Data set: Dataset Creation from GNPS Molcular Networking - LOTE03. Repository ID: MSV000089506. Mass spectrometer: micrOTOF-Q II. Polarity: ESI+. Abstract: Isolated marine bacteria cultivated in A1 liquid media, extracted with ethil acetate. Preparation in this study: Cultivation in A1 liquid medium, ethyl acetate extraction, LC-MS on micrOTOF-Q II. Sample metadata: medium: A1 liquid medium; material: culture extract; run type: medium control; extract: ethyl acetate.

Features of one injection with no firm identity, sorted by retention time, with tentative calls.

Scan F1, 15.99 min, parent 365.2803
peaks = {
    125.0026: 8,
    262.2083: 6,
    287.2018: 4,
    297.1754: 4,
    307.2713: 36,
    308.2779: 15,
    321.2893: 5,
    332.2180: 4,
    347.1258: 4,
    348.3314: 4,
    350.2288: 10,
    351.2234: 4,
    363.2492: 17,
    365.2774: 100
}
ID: Tentatively Lauramidopropyl betaine, CCCCCCCCCCCC(=O)NCCC[N+](C)(C)CC(=O)[O-] or a related isomer (C19H38N2O3, [M+Na]+).

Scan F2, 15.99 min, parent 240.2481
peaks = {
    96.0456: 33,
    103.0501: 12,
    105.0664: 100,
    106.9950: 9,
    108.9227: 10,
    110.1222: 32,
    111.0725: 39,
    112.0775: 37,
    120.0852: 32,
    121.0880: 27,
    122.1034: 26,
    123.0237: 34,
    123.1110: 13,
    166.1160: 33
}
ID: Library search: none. No confident formula.

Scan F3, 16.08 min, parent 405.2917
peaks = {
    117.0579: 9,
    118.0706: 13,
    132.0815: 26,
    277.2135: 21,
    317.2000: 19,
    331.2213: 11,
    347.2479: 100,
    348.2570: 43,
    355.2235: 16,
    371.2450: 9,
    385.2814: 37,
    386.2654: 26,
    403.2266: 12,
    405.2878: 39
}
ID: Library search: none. No confident formula. Mass differences fit HF to 385.2814. Fragments with one fitting formula: 132.0815 C9H10N+.

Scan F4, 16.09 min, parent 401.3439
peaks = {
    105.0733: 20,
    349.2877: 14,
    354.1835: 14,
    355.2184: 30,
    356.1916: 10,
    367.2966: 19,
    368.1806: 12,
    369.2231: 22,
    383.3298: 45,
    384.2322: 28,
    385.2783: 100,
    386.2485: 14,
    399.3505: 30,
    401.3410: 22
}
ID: Tentative composition C27H45O2+. Some main peaks are unassigned, so the spectrum may be mixed.

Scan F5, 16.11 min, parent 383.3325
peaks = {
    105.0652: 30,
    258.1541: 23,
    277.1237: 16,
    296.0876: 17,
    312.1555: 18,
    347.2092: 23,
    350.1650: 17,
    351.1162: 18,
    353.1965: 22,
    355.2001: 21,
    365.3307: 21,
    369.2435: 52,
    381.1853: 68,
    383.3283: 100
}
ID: Tentative composition C27H43O+. Another ion of the same compound would help confirm this. Some main peaks are unassigned, so the spectrum may be mixed.

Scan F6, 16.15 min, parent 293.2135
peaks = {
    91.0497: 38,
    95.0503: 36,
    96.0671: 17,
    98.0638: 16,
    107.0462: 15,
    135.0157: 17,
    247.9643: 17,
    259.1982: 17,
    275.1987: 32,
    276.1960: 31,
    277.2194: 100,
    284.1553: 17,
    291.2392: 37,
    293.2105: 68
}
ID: Tentative composition C18H29O3+. Some main peaks are unassigned, so the spectrum may be mixed.

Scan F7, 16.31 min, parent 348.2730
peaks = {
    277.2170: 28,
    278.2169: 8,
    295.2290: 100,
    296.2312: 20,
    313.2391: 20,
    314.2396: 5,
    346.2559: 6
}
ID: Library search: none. Tentative formulas, best first: C25H34N+ (score 0.22, explains 29%).

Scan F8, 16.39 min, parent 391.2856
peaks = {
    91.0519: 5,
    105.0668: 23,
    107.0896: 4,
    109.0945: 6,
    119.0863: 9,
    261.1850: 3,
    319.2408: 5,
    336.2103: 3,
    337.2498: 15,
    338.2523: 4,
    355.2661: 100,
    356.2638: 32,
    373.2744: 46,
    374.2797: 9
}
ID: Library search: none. No confident formula. Mass differences fit 3 H2O to 337.2498. Fragments with one fitting formula: 119.0863 C9H11+.

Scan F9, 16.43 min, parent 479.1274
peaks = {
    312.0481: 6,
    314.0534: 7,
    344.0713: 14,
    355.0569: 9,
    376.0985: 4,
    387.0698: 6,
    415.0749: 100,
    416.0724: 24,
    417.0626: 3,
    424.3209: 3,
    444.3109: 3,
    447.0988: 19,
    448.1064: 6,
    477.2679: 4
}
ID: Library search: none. Tentative formulas, best first: C23H22F3N2O4S+ (score 0.55, explains 87%). Top candidate: [M+H]+ of C23H21F3N2O4S. Assuming C23H22F3N2O4S+: fragments: 447.0988 C22H18F3N2O3S+, 415.0749 C21H14F3N2O2S+. Mass differences fit CH4O to 447.0988.

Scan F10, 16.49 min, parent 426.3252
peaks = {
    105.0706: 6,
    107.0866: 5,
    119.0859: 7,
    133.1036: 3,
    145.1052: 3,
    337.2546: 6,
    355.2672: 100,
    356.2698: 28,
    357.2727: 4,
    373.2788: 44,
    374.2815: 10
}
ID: Tentative composition C24H44NO5+. This spectrum alone may not be enough to confirm it. Some main peaks are unassigned, so the spectrum may be mixed.

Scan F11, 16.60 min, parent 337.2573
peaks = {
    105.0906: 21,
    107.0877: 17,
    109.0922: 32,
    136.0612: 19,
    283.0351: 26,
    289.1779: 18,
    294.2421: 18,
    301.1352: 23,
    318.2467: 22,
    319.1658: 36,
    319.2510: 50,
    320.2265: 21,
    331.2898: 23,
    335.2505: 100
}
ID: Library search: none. No confident formula. Fragments with one fitting formula: 105.0906 C5H13O2+.

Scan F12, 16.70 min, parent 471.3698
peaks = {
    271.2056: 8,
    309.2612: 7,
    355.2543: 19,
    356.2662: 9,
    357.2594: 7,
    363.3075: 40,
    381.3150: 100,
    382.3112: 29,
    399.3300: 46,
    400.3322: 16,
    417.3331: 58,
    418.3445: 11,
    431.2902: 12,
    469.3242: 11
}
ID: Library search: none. No confident formula. Mass differences fit 3 H2O to 417.3331.

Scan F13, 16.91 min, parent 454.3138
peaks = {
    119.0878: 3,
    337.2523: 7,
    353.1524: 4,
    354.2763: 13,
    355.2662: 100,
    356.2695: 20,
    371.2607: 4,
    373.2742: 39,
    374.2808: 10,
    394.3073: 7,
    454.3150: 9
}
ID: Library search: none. Tentative formulas, best first: C24H44N3O3S+ (score 0.15, explains 80%).

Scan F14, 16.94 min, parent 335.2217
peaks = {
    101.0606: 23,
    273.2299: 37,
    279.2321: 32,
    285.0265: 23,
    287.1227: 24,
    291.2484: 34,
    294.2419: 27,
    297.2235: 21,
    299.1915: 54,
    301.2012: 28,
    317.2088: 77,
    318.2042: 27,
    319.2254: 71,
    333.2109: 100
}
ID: Tentative composition C18H32NaO4+.

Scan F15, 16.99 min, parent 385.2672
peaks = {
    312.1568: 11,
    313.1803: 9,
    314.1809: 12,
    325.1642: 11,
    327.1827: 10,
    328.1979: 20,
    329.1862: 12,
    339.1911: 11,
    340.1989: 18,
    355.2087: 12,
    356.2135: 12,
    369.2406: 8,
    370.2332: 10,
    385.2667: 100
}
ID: Tentative composition C27H33N2+. Some main peaks are unassigned, so the spectrum may be mixed.

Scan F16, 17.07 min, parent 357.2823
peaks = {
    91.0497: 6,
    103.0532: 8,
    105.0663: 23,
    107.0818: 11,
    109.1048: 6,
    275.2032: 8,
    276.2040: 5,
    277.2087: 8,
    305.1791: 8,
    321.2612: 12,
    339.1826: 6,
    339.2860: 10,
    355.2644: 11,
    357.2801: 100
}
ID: Tentative composition C24H37O2+.

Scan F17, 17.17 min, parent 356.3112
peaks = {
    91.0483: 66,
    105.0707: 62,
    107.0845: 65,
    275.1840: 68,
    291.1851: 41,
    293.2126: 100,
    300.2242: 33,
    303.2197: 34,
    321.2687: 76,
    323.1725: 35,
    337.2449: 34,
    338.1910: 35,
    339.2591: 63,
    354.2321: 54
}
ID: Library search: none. No confident formula. Fragments with one fitting formula: 105.0707 C8H9+.

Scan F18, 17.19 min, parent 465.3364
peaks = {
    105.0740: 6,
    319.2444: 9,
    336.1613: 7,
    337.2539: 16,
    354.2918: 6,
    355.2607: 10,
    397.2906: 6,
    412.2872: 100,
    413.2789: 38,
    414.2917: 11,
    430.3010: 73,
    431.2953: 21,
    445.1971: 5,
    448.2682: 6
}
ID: Ion C26H45N2O5+, likely [M+NH4]+ of C26H41NO5; structure open. Likely class: Steroids and steroid derivatives.
Assigned peaks: 413.2789 C25H37N2O3+ loss of CH8O2 | 412.2872 C26H38NO3+ loss of 2 H2O + NH3 | 355.2607 C19H35N2O4+ loss of C7H10O | 337.2539 C24H33O+ loss of C2H12N2O4 | 319.2444 C24H31+ loss of C2H14N2O5

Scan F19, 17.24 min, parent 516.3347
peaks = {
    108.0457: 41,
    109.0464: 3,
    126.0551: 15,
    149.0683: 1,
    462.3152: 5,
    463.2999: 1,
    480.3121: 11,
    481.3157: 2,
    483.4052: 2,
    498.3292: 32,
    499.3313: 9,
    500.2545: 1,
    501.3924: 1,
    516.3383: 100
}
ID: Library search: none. No confident formula. Mass differences fit 2 H2O to 480.3121. Fragments with one fitting formula: 108.0457 C6H6NO+.

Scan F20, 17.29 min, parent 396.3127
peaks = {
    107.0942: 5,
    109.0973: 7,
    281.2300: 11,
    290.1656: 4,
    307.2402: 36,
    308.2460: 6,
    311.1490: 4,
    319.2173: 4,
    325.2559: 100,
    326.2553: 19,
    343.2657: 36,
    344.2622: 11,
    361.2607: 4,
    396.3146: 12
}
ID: Ion C23H42NO4+, likely [M+NH4]+ of C23H38O4; structure open. Some main peaks are unassigned, so the spectrum may be mixed.

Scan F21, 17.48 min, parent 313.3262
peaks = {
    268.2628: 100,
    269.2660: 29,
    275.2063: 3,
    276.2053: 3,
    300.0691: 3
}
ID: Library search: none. Tentative formulas, best first: C19H41N2O+ (score 0.08, explains 34%).

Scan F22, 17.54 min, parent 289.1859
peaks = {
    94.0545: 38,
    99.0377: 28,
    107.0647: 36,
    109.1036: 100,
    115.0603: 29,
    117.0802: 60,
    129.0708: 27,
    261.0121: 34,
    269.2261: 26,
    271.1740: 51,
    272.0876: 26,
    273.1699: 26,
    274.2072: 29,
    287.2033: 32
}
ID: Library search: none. No confident formula. Mass differences fit H2O to 271.1740.

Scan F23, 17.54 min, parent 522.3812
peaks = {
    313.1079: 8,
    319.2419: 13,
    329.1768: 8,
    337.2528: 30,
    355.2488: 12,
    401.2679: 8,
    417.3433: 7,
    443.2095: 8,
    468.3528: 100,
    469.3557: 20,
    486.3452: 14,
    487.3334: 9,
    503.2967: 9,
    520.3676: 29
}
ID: Tentative composition C30H52NO6+.

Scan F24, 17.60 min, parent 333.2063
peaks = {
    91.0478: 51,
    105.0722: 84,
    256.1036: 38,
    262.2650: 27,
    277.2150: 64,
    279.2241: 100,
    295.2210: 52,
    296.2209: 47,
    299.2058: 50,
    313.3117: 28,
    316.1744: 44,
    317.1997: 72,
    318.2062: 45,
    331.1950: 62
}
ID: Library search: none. No confident formula.

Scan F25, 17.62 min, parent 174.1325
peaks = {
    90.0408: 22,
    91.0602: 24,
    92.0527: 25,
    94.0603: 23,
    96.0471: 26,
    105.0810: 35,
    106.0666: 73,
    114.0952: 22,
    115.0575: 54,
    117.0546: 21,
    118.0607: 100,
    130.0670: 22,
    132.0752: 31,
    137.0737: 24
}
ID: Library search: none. No confident formula. Mass differences fit C3H9N to 115.0575.

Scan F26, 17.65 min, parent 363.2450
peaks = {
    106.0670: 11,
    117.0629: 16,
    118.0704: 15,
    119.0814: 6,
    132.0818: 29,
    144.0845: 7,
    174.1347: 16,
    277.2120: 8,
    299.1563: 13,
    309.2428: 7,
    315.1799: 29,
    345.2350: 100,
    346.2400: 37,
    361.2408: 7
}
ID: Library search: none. Tentative formulas, best first: C24H31N2O+ (score 0.92, explains 30%). Top candidate: [M+H]+ of C24H30N2O. Assuming C24H31N2O+: assigned ions: 345.2350 C24H29N2+, 132.0818 C9H10N+.

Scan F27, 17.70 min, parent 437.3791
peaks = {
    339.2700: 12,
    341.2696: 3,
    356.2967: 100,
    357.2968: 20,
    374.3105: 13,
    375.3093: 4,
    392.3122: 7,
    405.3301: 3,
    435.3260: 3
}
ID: Tentative composition C26H49N2O3+.
Assigned peaks: 356.2967 C24H38NO+ loss of C2H11NO2

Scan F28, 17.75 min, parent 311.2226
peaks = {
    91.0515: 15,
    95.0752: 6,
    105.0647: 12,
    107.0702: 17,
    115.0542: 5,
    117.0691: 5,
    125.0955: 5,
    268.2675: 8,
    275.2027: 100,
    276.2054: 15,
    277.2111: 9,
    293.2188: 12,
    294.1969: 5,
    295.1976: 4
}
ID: Tentative composition C18H31O4+. This spectrum alone may not be enough to confirm it.
Assigned peaks: 275.2027 C18H27O2+ loss of 2 H2O | 125.0955 C8H13O+ loss of C10H18O3 | 117.0691 C9H9+ loss of C9H22O4 | 115.0542 C9H7+ loss of C9H24O4 | 107.0702 C4H11O3+

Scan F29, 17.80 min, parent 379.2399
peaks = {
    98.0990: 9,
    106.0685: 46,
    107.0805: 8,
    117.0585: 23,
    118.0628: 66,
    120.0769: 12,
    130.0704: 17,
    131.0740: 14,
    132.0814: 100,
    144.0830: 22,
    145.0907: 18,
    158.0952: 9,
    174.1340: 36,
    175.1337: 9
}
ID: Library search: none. No confident formula. Fragments with one fitting formula: 174.1340 C6H16N5O+, 132.0814 C9H10N+, 107.0805 C3H11N2O2+.
